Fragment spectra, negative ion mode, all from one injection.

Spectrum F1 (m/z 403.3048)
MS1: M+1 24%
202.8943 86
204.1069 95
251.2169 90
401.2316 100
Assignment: Best ion formula, uncertain: C22H43O6-. Some main peaks are unassigned, so the spectrum may be mixed. RT 3.0 min. Energy setting: 30.

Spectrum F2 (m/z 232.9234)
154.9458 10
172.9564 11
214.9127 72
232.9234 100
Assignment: Reads as inorganic or metal-containing ion. RT 2.9 min. Energy setting: 30.

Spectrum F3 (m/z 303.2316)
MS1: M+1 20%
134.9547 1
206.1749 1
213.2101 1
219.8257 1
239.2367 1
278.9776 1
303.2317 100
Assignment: Best ion formula, uncertain: C20H31O2-. RT 2.7 min. Energy setting: 30.

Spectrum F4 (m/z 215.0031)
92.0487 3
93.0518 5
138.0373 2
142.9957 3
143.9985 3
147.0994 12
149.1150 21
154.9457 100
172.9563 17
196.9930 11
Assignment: Ranked ion formulas (unconfirmed): C10H9Cl2O- (score 0.41, explains 39%). The spectrum may be mixed. RT 2.9 min. Energy setting: 30.

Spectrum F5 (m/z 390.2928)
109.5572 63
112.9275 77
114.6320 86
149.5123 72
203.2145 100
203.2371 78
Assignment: Best ion formula, uncertain: C21H41O6-. What was isolated is the M+1 isotope of that ion. RT 2.7 min. Energy setting: 30.

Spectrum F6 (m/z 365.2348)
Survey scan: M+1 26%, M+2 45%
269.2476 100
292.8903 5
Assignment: Ranked ion formulas (unconfirmed): C18H37O5S- (score 0.59, explains 53%). The first would be C18H38O5S as [M-H]-. RT 2.8 min. Energy setting: 30.

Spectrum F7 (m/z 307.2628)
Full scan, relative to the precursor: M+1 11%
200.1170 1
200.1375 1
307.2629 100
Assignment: Best ion formula, uncertain: C20H35O2-. This scan alone may not settle the call. RT 2.8 min. Energy setting: 30.

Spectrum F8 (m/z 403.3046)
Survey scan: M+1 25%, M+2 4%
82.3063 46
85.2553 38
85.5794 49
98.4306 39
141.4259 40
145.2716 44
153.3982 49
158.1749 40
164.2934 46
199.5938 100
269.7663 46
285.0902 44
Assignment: Best ion formula, uncertain: C22H43O6-. Some main peaks are unassigned, so the spectrum may be mixed. RT 3.1 min. Energy setting: 30.

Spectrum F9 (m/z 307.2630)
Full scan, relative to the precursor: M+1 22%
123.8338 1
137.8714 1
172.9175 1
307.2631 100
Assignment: Best ion formula, uncertain: C20H35O2-. RT 2.9 min. Energy setting: 30.

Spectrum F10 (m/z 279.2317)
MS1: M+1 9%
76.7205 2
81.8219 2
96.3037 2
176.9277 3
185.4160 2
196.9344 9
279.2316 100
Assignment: Best ion formula, uncertain: C18H31O2-. This scan alone may not settle the call. RT 2.8 min. Energy setting: 30.

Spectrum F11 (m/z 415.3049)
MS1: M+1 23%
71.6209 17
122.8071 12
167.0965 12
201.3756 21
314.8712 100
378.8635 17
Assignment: Best ion formula, uncertain: C23H43O6-. Some main peaks are unassigned, so the spectrum may be mixed. RT 2.9 min. Energy setting: 30.

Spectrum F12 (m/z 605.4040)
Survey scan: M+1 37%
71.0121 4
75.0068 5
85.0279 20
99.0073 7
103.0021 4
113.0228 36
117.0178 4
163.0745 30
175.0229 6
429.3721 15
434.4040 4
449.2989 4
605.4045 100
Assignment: Composition C35H57O8-; not identified further. This scan alone may not settle the call. RT 3.0 min. Energy setting: 30.

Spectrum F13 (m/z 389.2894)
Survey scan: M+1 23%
75.7238 3
76.9707 3
81.0648 3
85.3017 3
117.0348 100 C8H5O-
134.7841 3
201.3794 4
Assignment: Best ion formula, uncertain: C21H41O6-. This scan alone may not settle the call. RT 3.0 min. Energy setting: 30.

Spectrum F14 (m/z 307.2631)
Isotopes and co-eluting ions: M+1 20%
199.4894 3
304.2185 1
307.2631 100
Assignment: Best ion formula, uncertain: C20H35O2-. This scan alone may not settle the call. RT 2.9 min. Energy setting: 30.

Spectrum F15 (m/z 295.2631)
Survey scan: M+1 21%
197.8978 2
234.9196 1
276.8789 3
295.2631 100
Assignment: Composition C19H35O2-; not identified further. RT 3.0 min. Energy setting: 30.

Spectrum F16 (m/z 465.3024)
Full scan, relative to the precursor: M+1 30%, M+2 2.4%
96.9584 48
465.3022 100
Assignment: Composition C27H45O4S-; not identified further. This scan alone may not settle the call. RT 2.8 min. Energy setting: 30.

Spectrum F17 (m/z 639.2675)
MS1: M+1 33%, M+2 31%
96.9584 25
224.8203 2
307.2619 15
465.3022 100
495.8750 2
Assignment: Ranked ion formulas (unconfirmed): C28H47O14S- (score 0.21, explains 64%). RT 2.8 min. Energy setting: 30.

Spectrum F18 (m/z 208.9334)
70.6244 18
91.2642 20
127.0000 34
154.9462 100
156.5287 21
172.9566 83 C7H3Cl2O- (loss of HCl)
182.5945 22
Assignment: Likely formula C7H5Cl3O ([M-H]-, ion C7H4Cl3O-). This scan alone may not settle the call. RT 3.0 min. Energy setting: 30.

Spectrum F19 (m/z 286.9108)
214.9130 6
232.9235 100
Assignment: Reads as metal adduct ion. RT 2.9 min. Energy setting: 30.

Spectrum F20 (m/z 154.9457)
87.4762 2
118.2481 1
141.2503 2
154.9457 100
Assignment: Best ion formula, uncertain: C7HCl2-. Possibly formed in the source. RT 3.0 min. Energy setting: 30.

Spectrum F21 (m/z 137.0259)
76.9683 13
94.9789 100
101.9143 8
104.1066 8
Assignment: Reads as inorganic or metal-containing ion. RT 2.8 min. Energy setting: 30.

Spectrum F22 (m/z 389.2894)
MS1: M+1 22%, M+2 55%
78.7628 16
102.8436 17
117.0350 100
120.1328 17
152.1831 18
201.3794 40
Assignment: Best ion formula, uncertain: C21H41O6-. Some main peaks are unassigned, so the spectrum may be mixed. RT 3.1 min. Energy setting: 30.

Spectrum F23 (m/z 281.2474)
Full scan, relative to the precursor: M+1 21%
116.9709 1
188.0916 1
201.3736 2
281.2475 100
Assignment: Best ion formula, uncertain: C18H33O2-. This scan alone may not settle the call. RT 2.9 min. Energy setting: 30.

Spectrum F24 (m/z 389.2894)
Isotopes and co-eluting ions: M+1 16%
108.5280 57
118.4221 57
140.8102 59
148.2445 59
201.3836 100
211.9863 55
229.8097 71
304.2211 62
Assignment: Best ion formula, uncertain: C21H41O6-. This scan alone may not settle the call. Some main peaks are unassigned, so the spectrum may be mixed. RT 2.7 min. Energy setting: 30.

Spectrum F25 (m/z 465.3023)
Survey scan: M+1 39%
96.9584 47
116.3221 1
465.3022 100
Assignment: Composition C27H45O4S-; not identified further. This scan alone may not settle the call. RT 2.8 min. Energy setting: 30.

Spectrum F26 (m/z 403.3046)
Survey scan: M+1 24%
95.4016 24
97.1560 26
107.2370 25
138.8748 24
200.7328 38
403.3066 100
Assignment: Best ion formula, uncertain: C22H43O6-. This scan alone may not settle the call. Some main peaks are unassigned, so the spectrum may be mixed. RT 3.0 min. Energy setting: 30.

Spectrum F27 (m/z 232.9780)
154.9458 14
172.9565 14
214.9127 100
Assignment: Reads as inorganic or metal-containing ion. The spectrum may be mixed. RT 2.9 min. Energy setting: 30.

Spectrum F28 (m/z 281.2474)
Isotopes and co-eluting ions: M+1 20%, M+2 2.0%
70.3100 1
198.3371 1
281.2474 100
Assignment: Best ion formula, uncertain: C18H33O2-. This scan alone may not settle the call. RT 2.7 min. Energy setting: 30.

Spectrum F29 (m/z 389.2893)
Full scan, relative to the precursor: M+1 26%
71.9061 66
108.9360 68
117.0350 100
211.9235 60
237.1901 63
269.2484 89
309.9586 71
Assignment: Best ion formula, uncertain: C21H41O6-. Some main peaks are unassigned, so the spectrum may be mixed. RT 2.9 min. Energy setting: 30.

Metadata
Species: Homo sapiens
Instrument: Thermo Q Exactive Plus Orbitrap
Material: jejunum lumen supernatant
Method: CSH, negative mode
Time: time point 3
This injection: factor: Time point 3
Data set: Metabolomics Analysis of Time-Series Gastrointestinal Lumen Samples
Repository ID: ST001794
